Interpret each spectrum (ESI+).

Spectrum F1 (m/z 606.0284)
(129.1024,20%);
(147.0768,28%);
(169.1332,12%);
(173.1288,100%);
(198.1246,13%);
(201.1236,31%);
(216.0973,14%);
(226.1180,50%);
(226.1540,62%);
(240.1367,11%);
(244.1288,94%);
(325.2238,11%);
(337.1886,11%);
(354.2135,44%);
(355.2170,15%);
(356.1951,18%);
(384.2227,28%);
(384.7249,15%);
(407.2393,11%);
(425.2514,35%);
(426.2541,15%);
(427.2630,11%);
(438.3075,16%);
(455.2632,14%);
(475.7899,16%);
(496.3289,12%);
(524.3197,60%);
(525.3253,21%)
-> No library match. Formula: undetermined. Low-mass fragments fit 169.1332 C9H17N2O+, 129.1024 C6H13N2O+. Observed at 223 s.

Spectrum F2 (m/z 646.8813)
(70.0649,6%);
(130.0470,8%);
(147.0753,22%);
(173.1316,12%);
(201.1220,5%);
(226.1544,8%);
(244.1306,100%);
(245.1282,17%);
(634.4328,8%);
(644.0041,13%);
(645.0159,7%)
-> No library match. Formula: undetermined. Low-mass fragments fit 173.1316 C13H17+, 70.0649 C4H8N+. Observed at 232 s.

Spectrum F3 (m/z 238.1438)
(109.0641,6%) [C7H9O+];
(119.0860,5%) [C9H11+];
(135.1047,4%);
(136.1122,28%) [C9H14N+];
(148.0740,14%);
(178.1229,100%) [C11H16NO+];
(179.1278,6%);
(238.1427,6%) [precursor]
-> C13H20NO3+; most likely C13H19NO3 as [M+H]+. No structure assigned. Confidence 0.86. Observed at 326 s.

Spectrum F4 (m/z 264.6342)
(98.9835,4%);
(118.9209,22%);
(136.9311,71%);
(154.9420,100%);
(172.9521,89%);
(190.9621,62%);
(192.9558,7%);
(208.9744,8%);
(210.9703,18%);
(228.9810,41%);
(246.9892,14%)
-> Reads as inorganic or metal-containing ion. Confidence 0.80. Observed at 419 s.

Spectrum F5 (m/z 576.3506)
(70.0650,15%) [C4H8N+];
(86.0962,17%) [C5H12N+];
(127.0876,10%);
(155.0813,25%) [C7H11N2O2+];
(183.1496,36%) [C10H19N2O+];
(211.1447,23%) [C11H19N2O2+];
(231.1706,46%) [C11H23N2O3+];
(313.6933,10%);
(317.1949,10%) [C16H29O6+];
(331.1905,18%) [C20H27O4+];
(342.2042,33%) [C17H24N7O+];
(342.7054,14%);
(356.2025,20%) [C14H26N7O4+];
(390.7302,60%);
(391.2323,26%);
(404.7282,100%);
(405.2299,51%);
(405.7302,17%);
(410.2533,19%);
(441.3074,8%) [C22H41N4O5+];
(447.2718,26%);
(447.7762,17%);
(461.2697,18%);
(461.7703,11%);
(467.2779,12%);
(517.8166,8%);
(518.3131,8%);
(564.3254,8%)
-> Ion formula probably C28H46N7O6+. The call may need more than this one scan. Confidence 0.72. Observed at 276 s.

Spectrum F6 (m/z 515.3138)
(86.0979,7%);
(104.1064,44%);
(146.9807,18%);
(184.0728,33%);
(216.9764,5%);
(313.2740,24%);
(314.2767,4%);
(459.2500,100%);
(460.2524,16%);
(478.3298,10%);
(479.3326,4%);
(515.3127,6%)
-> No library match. Formula: undetermined. Neutral losses: C4H8 to 459.2500. Low-mass fragments fit 104.1064 C5H14NO+. Observed at 424 s.

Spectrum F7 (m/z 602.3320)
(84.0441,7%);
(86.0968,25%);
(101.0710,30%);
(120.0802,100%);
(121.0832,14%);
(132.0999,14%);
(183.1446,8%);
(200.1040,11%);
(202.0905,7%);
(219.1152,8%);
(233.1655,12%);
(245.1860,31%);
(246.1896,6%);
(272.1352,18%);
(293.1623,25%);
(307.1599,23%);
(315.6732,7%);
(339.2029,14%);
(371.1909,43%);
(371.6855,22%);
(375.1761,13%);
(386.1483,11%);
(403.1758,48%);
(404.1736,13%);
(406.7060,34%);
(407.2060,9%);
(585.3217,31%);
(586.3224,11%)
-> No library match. Formula: undetermined. Low-mass fragments fit 120.0802 C8H10N+, 101.0710 C4H9N2O+, 86.0968 C5H12N+, 84.0441 C4H6NO+. Observed at 284 s.

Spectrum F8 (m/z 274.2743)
(88.0756,8%) [C4H10NO+];
(189.0528,4%);
(256.2625,19%) [C16H34NO+];
(257.2704,4%);
(274.2745,100%) [precursor]
-> Ion formula C16H36NO2+; adduct and structure open. Confidence 1.00. Observed at 348 s.
Structure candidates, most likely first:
  Palmitic acid, CCCCCCCCCCCCCCCC(=O)O as [M+NH4]+, p=0.30
  Lauryldiethanolamine, CCCCCCCCCCCCN(CCO)CCO as [M+H]+, p=0.06
  other, p=0.64

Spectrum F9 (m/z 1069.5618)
(127.0383,8%) [C6H7O3+];
(129.0535,5%);
(141.0183,8%) [C6H5O4+];
(145.0494,29%) [C6H9O4+];
(147.0653,6%) [C6H11O4+];
(203.1797,5%) [C15H23+];
(217.1944,8%) [C16H25+];
(365.3211,4%) [C27H41+];
(405.3529,22%) [C30H45+];
(406.3553,7%);
(423.3628,100%) [C30H47O+];
(424.3666,31%);
(425.3678,5%);
(441.3756,5%);
(567.4035,14%);
(568.4078,6%);
(581.3852,6%);
(599.3943,8%) [C36H55O7+]
-> Likely Soyasaponin bg, CC1=C(O)C(=O)CC(OC2CC(C)(C)CC3C4=CCC5C6(C)CCC(OC7OC(C(=O)O)C(O)C(O)C7OC7OC(CO)C(O)C(O)C7OC7OC(C)C(O)C(O)C7O)C(C)(CO)C6CCC5(C)C4(C)CCC23C)O1 or a close isomer (C54H84O21, [M+H]+). Confidence 0.72. Observed at 365 s.
Structure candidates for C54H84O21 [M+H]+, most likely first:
  Soyasaponin bg, CC1=C(O)C(=O)CC(OC2CC(C)(C)CC3C4=CCC5C6(C)CCC(OC7OC(C(=O)O)C(O)C(O)C7OC7OC(CO)C(O)C(O)C7OC7OC(C)C(O)C(O)C7O)C(C)(CO)C6CCC5(C)C4(C)CCC23C)O1, p=0.72
  other, p=0.28

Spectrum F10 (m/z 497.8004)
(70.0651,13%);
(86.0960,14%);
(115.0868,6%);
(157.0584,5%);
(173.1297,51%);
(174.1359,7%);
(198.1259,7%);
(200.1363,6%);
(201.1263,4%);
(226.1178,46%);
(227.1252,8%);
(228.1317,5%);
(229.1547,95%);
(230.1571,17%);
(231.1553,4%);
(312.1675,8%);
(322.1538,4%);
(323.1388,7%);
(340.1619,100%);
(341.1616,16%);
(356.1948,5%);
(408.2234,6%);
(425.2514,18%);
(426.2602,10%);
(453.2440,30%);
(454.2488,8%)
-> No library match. Formula: undetermined. Low-mass fragments fit 115.0868 C5H11N2O+, 86.0960 C5H12N+, 70.0651 C4H8N+. Observed at 276 s.

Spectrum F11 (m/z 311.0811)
(92.0497,15%) [C6H6N+ (*c1ccc(N)cc1)];
(108.0440,30%) [C6H6NO+];
(141.0529,4%);
(154.0607,10%) [C6H8N3O2+ (*Nc1cc(OC)nc(OC)n1)];
(155.0685,7%);
(156.0114,37%) [C6H6NO2S+ (*S(=O)(=O)c1ccc(N)cc1)];
(156.0765,100%) [C6H10N3O2+ (*Nc1cc(OC)nc(OC)n1)];
(157.0793,7%);
(173.0585,7%);
(218.0229,8%) [C6H8N3O4S+ (*S(=O)(=O)Nc1cc(OC)nc(OC)n1)];
(230.0810,4%);
(245.1034,12%) [C12H13N4O2+];
(311.0813,21%) [precursor]
-> Likely Sulfadimethoxine, COc1cc(NS(=O)(=O)c2ccc(N)cc2)nc(OC)n1 (C12H14N4O4S, [M+H]+). Likely class: Benzene and substituted derivatives. Confidence 0.79. Observed at 261 s.
Structure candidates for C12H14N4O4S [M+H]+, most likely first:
  Sulfadimethoxine, COc1cc(NS(=O)(=O)c2ccc(N)cc2)nc(OC)n1, p=0.79
  sulphamoprine, COc1cc(OC)nc(NS(=O)(=O)c2ccc(N)cc2)n1, p=0.09
  Sulfadoxine, COc1ncnc(NS(=O)(=O)c2ccc(N)cc2)c1OC, p=0.05
  other, p=0.07

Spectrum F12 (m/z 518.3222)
(86.0961,8%) [C5H12N+];
(104.1072,16%) [C5H14NO+];
(146.9816,95%) [C2H5NaO4P+];
(164.9922,9%) [C2H7NaO5P+];
(184.0732,37%);
(239.2384,6%);
(240.1008,8%);
(257.2481,6%) [C16H33O2+];
(313.2742,100%) [C19H37O3+];
(314.2783,24%);
(459.2484,65%) [C21H41NaO7P+];
(460.2530,19%);
(518.3217,25%)
-> Tentatively the lipid LPC 16:0 (C24H50NO7P, [M+Na]+). Confidence 0.69. Observed at 415 s.

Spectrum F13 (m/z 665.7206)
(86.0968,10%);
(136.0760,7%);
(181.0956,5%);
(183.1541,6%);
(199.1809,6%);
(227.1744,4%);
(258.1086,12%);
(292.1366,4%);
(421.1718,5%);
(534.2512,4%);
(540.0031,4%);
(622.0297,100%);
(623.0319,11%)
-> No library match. Formula: undetermined. Low-mass fragments fit 136.0760 C8H10NO+, 86.0968 C5H12N+. Observed at 302 s.

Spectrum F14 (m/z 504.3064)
(95.0858,6%) [C7H11+];
(120.9653,27%);
(123.1160,4%) [C9H15+];
(138.9760,5%);
(145.9980,5%) [C2H6NNaO3P+];
(164.0089,32%) [C2H8NNaO4P+];
(184.0746,6%) [C12H10NO+];
(195.0011,6%);
(285.2790,8%) [C18H37O2+];
(341.3050,100%) [C21H41O3+];
(342.3078,29%);
(461.2646,28%) [C21H43NaO7P+];
(462.2678,9%);
(504.3029,11%) [precursor]
-> Likely the lipid LPE 18:0 (C23H48NO7P, [M+Na]+). Confidence 0.76. Observed at 450 s.

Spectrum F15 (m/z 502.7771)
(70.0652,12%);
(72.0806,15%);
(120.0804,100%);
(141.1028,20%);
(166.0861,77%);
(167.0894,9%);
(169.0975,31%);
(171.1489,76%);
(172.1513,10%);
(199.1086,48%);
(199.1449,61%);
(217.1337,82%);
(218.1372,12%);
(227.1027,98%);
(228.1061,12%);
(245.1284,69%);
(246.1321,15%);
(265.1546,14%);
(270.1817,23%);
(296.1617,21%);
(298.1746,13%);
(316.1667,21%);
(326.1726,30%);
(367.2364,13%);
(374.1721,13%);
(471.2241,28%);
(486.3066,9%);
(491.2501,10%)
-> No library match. Formula: undetermined. Low-mass fragments fit 171.1489 C9H19N2O+, 141.1028 C7H13N2O+, 120.0804 C8H10N+, 72.0806 C4H10N+, 70.0652 C4H8N+. Observed at 285 s.

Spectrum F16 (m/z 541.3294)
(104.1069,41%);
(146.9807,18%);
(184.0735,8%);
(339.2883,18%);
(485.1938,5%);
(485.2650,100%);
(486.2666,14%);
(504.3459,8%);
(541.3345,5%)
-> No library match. Formula: undetermined. Neutral losses: C4H8 to 485.2650. Low-mass fragments fit 104.1069 C5H14NO+. Observed at 434 s.

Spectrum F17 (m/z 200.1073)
(80.0504,5%);
(106.0655,6%) [C7H8N+];
(107.0728,14%) [C7H9N+•];
(108.0428,11%);
(109.0522,100%) [C6H7NO+•];
(167.0721,6%);
(176.9771,7%);
(185.0813,10%);
(200.1061,33%) [precursor]
-> Tentatively 3-(4-methylanilino)phenol, Cc1ccc(Nc2cccc(O)c2)cc1 or a related isomer (C13H13NO, [M+H]+). Likely class: Benzene and substituted derivatives. Confidence 0.50. Observed at 335 s.

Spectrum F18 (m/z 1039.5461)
(127.0374,10%);
(129.0559,8%);
(141.0167,10%);
(145.0495,34%) [C6H9O4+];
(147.0639,8%);
(159.0278,6%) [C6H7O5+];
(177.1639,4%) [C13H21+];
(203.1792,9%) [C15H23+];
(205.1586,6%) [C14H21O+];
(217.1960,12%);
(405.3547,19%);
(406.3631,6%);
(423.3620,100%) [C30H47O+];
(424.3678,36%);
(425.3695,8%);
(441.3726,8%) [C30H49O2+];
(567.4080,17%);
(568.4154,4%);
(599.3932,9%) [C36H55O7+];
(600.4007,5%)
-> Likely 3-Rha(1-2)Ara(1-2)GluA-22-DDMP Soyasaponenol B (NMR), CC1=C(O)C(=O)CC(OC2CC(C)(C)CC3C4=CCC5C6(C)CCC(OC7OC(C(=O)O)C(O)C(O)C7OC7OCC(O)C(O)C7OC7OC(C)C(O)C(O)C7O)C(C)(CO)C6CCC5(C)C4(C)CCC23C)O1 or a close isomer (C53H82O20, [M+H]+). Likely class: Organooxygen compounds. Confidence 0.79. Observed at 373 s.
Structure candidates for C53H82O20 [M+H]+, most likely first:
  3-Rha(1-2)Ara(1-2)GluA-22-DDMP Soyasaponenol B (NMR), CC1=C(O)C(=O)CC(OC2CC(C)(C)CC3C4=CCC5C6(C)CCC(OC7OC(C(=O)O)C(O)C(O)C7OC7OCC(O)C(O)C7OC7OC(C)C(O)C(O)C7O)C(C)(CO)C6CCC5(C)C4(C)CCC23C)O1, p=0.79
  other, p=0.21

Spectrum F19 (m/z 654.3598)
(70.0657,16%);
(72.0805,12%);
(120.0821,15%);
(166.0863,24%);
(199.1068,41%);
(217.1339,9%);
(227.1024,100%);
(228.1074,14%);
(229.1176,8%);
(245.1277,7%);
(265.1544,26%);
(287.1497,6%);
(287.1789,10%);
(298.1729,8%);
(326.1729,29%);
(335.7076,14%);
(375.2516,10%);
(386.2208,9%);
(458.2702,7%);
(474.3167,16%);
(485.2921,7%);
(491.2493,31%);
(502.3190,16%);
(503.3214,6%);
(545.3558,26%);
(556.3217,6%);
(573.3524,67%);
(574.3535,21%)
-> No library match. Formula: undetermined. Low-mass fragments fit 72.0805 C4H10N+, 70.0657 C4H8N+. Observed at 289 s.

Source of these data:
Source given for the study: food metagenome
Mass spectrometer: maXis
Material: Egg_omelet_or_scrambled_egg_made_with_butter
Setting: solid material, frozen
Extract: ethanol-water (19:1)
Method: C18 reverse phase UHPLC, ESI positive, Bruker maXis impact HD
Project: GFOP - Food - Beverage - Data set 1
MassIVE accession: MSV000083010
